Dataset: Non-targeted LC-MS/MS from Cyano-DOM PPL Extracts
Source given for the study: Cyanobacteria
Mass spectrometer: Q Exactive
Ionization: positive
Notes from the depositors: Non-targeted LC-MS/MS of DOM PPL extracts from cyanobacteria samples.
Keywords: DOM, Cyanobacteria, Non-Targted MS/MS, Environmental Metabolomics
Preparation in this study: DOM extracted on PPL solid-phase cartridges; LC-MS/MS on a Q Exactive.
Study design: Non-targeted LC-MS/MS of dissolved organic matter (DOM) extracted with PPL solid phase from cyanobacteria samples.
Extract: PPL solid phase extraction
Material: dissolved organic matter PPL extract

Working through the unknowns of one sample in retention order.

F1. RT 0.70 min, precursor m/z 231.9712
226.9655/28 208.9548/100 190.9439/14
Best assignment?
Reads as inorganic or metal-containing ion.

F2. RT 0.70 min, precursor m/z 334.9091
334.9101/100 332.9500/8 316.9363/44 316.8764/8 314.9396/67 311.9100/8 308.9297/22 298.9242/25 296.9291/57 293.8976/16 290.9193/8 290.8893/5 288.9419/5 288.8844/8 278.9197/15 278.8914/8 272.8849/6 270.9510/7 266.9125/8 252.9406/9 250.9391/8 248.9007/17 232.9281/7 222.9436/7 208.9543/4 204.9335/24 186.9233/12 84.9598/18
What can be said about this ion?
Reads as inorganic or metal-containing ion.

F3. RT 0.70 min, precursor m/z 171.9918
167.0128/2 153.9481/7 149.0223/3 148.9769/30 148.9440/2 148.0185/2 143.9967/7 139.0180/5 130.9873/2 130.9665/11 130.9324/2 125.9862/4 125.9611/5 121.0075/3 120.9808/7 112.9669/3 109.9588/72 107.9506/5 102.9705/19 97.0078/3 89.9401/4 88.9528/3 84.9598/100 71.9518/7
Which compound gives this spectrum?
Reads as inorganic or metal-containing ion.
